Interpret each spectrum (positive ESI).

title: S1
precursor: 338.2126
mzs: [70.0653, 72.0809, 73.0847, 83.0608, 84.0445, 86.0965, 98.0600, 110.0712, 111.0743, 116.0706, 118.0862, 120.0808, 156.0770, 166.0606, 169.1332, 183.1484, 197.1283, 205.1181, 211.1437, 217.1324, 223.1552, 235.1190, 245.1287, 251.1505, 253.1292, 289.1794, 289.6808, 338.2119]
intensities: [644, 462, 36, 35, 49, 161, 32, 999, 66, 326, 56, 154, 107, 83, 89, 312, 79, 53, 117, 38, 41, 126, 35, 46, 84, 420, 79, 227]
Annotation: Small ions: 118.0862 C5H12NO2+, 116.0706 C5H10NO2+, 86.0965 C5H12N+, 72.0809 C4H10N+, 70.0653 C4H8N+. Often a marker: 86.0965 (leucine or isoleucine immonium), 70.0653 (proline immonium); isomers are possible. Elutes at 257 s.

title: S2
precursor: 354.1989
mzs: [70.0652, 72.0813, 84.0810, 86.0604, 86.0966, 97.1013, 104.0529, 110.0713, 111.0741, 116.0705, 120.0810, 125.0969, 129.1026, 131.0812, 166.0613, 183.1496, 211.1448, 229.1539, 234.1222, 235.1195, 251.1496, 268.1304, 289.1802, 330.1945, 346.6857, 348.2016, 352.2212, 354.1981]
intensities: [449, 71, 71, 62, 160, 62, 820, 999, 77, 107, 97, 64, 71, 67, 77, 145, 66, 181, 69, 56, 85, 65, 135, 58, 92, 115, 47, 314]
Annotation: Small ions: 131.0812 C5H11N2O2+, 125.0969 C8H13O+, 116.0705 C5H10NO2+, 97.1013 C7H13+, 86.0966 C5H12N+, 86.0604 C4H8NO+, 84.0810 C5H10N+, 72.0813 C4H10N+, 70.0652 C4H8N+. Often a marker: 86.0966 (leucine or isoleucine immonium), 70.0652 (proline immonium); isomers are possible. Elutes at 257 s.

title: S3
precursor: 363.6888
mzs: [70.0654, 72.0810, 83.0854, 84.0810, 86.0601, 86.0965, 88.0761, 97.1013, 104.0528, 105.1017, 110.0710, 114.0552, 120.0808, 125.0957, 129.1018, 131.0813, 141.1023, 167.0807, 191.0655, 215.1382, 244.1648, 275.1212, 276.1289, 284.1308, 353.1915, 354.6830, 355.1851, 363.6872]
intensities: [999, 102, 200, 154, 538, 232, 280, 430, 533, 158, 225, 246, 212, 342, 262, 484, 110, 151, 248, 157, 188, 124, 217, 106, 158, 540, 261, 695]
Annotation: Small ions: 114.0552 C5H8NO2+, 105.1017 C4H13N2O+, 97.1013 C7H13+, 88.0761 C4H10NO+, 86.0965 C5H12N+, 86.0601 C4H8NO+, 84.0810 C5H10N+, 83.0854 C6H11+, 72.0810 C4H10N+, 70.0654 C4H8N+. Often a marker: 86.0965 (leucine or isoleucine immonium), 84.0810 (lysine or pipecolate immonium), 70.0654 (proline immonium); isomers are possible. Elutes at 257 s.

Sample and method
Sample origin: Burkholderia
Acquired on: impact
Medium: LB
Extract: solid-phase extraction
Time: 48 h
Strain: Burkholderia thailandensis E264
Project: Burkholderia trimethoprim LB
Keywords: Burkholderia, Trimethoprim
MassIVE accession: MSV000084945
